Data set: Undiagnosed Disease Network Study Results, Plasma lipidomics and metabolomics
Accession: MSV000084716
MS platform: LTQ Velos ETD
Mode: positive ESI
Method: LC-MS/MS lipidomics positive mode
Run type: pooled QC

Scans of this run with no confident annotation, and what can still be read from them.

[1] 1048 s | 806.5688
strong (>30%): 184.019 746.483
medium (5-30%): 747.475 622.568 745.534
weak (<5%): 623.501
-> Best ion formula, uncertain: C46H81NO8P+. Some main peaks are unassigned, so the spectrum may be mixed.

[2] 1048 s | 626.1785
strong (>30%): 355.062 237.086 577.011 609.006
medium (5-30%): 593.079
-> Likely siloxane background ion. This scan alone may not settle the call.

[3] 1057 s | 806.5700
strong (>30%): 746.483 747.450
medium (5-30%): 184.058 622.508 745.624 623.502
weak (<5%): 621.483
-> Best ion formula, uncertain: C46H81NO8P+. This scan alone may not settle the call.

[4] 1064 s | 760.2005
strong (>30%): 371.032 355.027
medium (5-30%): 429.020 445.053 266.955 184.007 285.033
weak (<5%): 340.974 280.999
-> Likely siloxane background ion. This scan alone may not settle the call.

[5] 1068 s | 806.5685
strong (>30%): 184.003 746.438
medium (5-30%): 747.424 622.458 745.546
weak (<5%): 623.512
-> Likely formula C46H80NO8P ([M+H]+, ion C46H81NO8P+). This scan alone may not settle the call.

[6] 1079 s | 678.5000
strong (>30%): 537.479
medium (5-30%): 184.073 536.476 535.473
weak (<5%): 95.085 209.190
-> Likely inorganic or metal-containing ion. This scan alone may not settle the call.

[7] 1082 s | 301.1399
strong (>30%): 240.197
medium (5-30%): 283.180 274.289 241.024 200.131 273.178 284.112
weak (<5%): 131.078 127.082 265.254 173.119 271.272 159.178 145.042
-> The ion is C16H22NaO4+. Another ion of the same compound would help confirm this.

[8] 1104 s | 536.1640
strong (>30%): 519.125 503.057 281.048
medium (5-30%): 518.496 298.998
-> Likely siloxane background ion. This scan alone may not settle the call.
